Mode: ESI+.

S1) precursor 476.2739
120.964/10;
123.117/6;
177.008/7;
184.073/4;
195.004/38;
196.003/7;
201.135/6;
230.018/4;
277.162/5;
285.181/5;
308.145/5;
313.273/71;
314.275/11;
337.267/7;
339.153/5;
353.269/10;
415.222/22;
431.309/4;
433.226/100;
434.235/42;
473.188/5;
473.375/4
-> Composition C21H44NNaO7P+; not identified further. This ion alone may not settle the call. RT = 6.0 min

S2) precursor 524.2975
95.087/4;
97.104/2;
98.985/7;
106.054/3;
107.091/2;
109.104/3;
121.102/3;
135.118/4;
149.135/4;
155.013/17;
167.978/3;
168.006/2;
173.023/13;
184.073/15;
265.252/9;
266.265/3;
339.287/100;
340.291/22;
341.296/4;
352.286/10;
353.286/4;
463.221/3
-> Tentatively the lipid LPS 18:1 (C24H46NO9P, [M+H]+). RT = 6.0 min

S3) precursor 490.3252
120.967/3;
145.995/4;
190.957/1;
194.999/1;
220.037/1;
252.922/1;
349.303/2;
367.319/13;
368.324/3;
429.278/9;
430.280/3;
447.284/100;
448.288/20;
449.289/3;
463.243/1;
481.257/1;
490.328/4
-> Probably LPE O-18:0, C23H50NO6P, as [M+Na]+. RT = 6.6 min.
Annotated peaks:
- 490.328: C23H50NNaO6P+ (precursor)
- 447.284: C21H45NaO6P+ (loss of C2H5N)
- 429.278: C21H43NaO5P+ (loss of C2H7NO)
- 367.319: C21H44NaO3+

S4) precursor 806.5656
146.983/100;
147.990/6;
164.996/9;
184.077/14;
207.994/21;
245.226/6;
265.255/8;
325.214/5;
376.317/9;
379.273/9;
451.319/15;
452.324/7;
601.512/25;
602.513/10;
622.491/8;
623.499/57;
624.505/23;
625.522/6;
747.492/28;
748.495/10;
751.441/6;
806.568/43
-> Ion formula probably C46H81NO8P+. Class: Glycerophospholipids. RT = 7.4 min.
Annotated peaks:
- 806.568: C46H81NO8P+ (precursor)
- 451.319: C23H48O6P+
- 325.214: C15H34O5P+
- 265.255: C18H33O+
- 245.226: C18H29+
- 184.077: C12H10NO+
- 164.996: C4H6O5P+

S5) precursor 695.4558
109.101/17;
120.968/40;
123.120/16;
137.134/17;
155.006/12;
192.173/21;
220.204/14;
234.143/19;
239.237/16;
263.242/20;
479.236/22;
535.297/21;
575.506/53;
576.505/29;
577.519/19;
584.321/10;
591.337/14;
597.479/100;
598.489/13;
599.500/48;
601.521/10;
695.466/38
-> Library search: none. Formula: undetermined. Losses from the precursor: H3PO4 to 597.479. Small ions: 137.134 C10H17+, 109.101 C8H13+. RT = 9.1 min

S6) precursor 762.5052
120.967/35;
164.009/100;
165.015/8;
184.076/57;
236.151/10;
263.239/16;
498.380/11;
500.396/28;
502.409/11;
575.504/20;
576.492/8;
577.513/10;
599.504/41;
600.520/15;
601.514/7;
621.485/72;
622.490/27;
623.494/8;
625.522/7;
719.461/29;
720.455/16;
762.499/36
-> Ion formula probably C41H74NNaO8P+. Class: Glycerophospholipids. RT = 12.2 min.
Annotated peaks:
- 762.499: C41H74NNaO8P+ (precursor)
- 720.455: C38H68NNaO8P+ (loss of C3H6)
- 719.461: C39H69NaO8P+ (loss of C2H5N)
- 621.485: C39H66NaO4+
- 263.239: C18H31O+
- 236.151: C10H22NO5+
- 184.076: C12H10NO+
- 164.009: C2H8NNaO4P+

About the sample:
Sample origin: Trachymyrmex septentrionalis
Mass spectrometer: maXis
Extract: dichloromethane:methanol 2:1
Method: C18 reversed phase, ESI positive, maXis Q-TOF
Material: ants
Data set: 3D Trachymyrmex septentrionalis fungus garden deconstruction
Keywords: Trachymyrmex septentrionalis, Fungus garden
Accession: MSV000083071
